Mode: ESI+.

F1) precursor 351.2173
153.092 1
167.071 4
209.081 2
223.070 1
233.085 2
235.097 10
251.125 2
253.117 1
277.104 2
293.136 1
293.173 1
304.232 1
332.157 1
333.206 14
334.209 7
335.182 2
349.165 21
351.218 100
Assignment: Tentative composition C18H32NaO5+. A better scan would help confirm this. RT = 231 s.
Peak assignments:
153.092 C9H13O2+ loss of C9H19NaO3
167.071 C9H11O3+ loss of C9H21NaO2
235.097 C11H16NaO4+ loss of C7H16O
251.125 C12H20NaO4+ loss of C6H12O
293.136 C14H22NaO5+ loss of C4H10
333.206 C18H30NaO4+ loss of H2O
335.182 C17H28NaO5+ loss of CH4
351.218 precursor

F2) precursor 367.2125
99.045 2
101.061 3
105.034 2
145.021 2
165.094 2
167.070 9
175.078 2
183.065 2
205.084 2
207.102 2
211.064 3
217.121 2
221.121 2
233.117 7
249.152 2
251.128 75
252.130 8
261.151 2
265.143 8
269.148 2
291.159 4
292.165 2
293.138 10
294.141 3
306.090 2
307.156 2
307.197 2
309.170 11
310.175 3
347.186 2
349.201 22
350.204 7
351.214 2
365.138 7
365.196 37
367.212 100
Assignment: Tentative composition C20H31O6+. RT = 230 s.
Peak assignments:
167.070 C9H11O3+
233.117 C14H17O3+ loss of C6H14O3
251.128 C14H19O4+ loss of C6H12O2
265.143 C15H21O4+ loss of C5H10O2
291.159 C17H23O4+ loss of C3H8O2
293.138 C16H21O5+ loss of C4H10O
309.170 C17H25O5+ loss of C3H6O
349.201 C20H29O5+ loss of H2O
367.212 precursor

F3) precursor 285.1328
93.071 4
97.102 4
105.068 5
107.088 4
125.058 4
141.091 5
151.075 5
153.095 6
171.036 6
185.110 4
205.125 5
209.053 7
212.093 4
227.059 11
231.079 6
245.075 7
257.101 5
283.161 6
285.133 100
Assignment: Ion formula C14H21O6+; adduct and structure open. A better scan would help confirm this. RT = 207 s

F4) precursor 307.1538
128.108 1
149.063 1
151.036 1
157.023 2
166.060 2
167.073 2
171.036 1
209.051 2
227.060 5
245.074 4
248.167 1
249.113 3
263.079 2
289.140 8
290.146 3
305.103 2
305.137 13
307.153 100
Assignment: Tentative composition C15H24NaO5+. A better scan would help confirm this. RT = 212 s

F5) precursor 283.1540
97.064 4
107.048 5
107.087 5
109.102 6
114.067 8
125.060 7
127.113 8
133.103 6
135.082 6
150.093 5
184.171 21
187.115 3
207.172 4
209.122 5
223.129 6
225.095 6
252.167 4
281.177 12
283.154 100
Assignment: Tentative composition C15H23O5+. This ion alone may not settle the call. RT = 221 s

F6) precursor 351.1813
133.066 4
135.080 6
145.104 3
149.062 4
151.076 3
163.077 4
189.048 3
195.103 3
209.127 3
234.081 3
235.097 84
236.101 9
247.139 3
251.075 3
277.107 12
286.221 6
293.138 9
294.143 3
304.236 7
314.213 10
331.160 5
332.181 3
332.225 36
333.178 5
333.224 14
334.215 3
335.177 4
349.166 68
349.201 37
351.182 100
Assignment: Tentative composition C17H28NaO6+. A better scan would help confirm this. RT = 233 s

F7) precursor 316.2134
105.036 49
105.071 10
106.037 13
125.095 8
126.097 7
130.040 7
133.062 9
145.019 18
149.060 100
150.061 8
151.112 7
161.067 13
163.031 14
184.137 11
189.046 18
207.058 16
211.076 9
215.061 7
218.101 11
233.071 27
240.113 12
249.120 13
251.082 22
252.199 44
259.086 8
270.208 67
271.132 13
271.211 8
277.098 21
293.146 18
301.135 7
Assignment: Tentative composition C16H30NO5+. RT = 203 s

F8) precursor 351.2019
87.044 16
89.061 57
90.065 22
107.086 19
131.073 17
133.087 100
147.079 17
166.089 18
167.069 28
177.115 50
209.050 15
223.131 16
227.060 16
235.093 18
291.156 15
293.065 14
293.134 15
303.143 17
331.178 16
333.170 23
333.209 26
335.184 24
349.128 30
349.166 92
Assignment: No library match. No formula scored well. Small ions: 107.086 C8H11+, 89.061 C4H9O2+, 87.044 C4H7O2+. RT = 212 s

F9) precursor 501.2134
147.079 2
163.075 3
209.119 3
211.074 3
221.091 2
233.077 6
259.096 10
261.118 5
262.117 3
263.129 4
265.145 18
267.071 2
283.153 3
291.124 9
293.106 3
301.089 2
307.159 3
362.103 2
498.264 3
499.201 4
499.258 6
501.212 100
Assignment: Likely formula C25H34O9 ([M+Na]+, ion C25H34NaO9+). This ion alone may not settle the call. RT = 218 s.
Peak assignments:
147.079 C8H12NaO+
209.119 C12H17O3+
233.077 C11H14NaO4+
263.129 C15H19O4+
291.124 C16H19O5+
293.106 C15H17O6+
301.089 C11H18NaO8+
501.212 precursor

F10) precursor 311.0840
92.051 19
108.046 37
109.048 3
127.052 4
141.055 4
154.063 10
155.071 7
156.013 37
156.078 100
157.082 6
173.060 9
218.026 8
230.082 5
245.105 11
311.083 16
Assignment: Tentatively Sulfadimethoxine, COc1cc(NS(=O)(=O)c2ccc(N)cc2)nc(OC)n1 or a related isomer (C12H14N4O4S, [M+H]+). A better scan would help confirm this. RT = 234 s.
Ranked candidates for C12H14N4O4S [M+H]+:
Sulfadimethoxine, COc1cc(NS(=O)(=O)c2ccc(N)cc2)nc(OC)n1, p=0.34
Sulfadoxine, COc1ncnc(NS(=O)(=O)c2ccc(N)cc2)c1OC, p=0.09
sulphamoprine, COc1cc(OC)nc(NS(=O)(=O)c2ccc(N)cc2)n1, p=0.07
other, p=0.50
Peak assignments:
92.051 C6H6N+
108.046 C6H6NO+
155.071 C8H11O3+ loss of C4H4N4OS
156.013 C6H6NO2S+ loss of C6H9N3O2
245.105 C12H13N4O2+ loss of H2O2S
311.083 precursor

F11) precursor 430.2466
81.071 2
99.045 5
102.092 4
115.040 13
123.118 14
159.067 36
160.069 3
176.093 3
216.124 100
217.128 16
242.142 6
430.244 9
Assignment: [M+H]+ of C21H35NO8, probably COC(=O)CCC(=O)OCCN1C(C)(C)CC(OC(=O)CCC(=O)OC)CC1(C)C. Class: Carboxylic acids and derivatives. RT = 206 s.
Ranked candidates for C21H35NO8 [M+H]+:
COC(=O)CCC(=O)OCCN1C(C)(C)CC(OC(=O)CCC(=O)OC)CC1(C)C, p=0.78
other, p=0.22
Peak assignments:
99.045 C5H7O2+
102.092 C5H12NO+
115.040 C5H7O3+ (*C(=O)CCC(=O)OC)
123.118 C9H15+
159.067 C7H11O4+ (*CCOC(=O)CCC(=O)OC)
216.124 C10H18NO4+
242.142 C12H20NO4+ loss of C9H16O4
430.244 precursor

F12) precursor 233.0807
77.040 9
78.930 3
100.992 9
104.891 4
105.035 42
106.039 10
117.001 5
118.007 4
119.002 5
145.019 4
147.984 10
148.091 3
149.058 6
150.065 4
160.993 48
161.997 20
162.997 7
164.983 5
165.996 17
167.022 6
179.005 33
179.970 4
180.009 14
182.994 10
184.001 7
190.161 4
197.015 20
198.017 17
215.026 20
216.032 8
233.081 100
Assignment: Ion formula C11H14NaO4+; adduct and structure open. Some main peaks are unassigned, so the spectrum may be mixed. RT = 225 s

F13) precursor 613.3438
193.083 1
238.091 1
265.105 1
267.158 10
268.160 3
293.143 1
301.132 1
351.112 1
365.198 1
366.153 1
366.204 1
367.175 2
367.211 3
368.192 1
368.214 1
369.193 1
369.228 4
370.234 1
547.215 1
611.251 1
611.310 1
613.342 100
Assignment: Ion formula C26H54NaO14+; adduct and structure open. This ion alone may not settle the call. RT = 205 s

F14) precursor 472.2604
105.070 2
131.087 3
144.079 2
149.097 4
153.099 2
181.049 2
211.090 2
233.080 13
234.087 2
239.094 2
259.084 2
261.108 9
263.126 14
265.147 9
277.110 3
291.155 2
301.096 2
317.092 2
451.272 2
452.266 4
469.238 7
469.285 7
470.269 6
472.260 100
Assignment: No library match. Formula candidates: C20H44NO7P2+, score 0.09. RT = 230 s

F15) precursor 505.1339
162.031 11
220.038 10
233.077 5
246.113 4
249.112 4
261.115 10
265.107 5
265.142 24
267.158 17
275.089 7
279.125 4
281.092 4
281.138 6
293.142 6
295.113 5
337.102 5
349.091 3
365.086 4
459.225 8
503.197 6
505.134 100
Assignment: Ion formula C22H26NaO12+; adduct and structure open. Class: Tannins. A better scan would help confirm this. RT = 199 s.
Peak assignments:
233.077 C11H14NaO4+
261.115 C15H17O4+
279.125 C15H19O5+
293.142 C16H21O5+
337.102 C18H18NaO5+ loss of C4H8O7
505.134 precursor

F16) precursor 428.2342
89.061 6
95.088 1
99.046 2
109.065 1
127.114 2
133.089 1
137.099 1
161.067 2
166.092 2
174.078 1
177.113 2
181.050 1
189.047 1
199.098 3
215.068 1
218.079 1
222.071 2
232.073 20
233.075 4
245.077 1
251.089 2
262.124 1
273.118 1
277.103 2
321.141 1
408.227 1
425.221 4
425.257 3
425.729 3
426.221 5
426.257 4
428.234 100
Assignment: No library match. No formula scored well. Small ions: 127.114 C8H15O+, 99.046 C5H7O2+, 89.061 C4H9O2+. RT = 223 s

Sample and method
Sample origin: Homo sapiens
MS platform: maXis
Method: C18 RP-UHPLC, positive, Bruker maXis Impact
Material: rectal swab
Treatment: after probiotic supplement
Clinical group: pregnant
Dataset: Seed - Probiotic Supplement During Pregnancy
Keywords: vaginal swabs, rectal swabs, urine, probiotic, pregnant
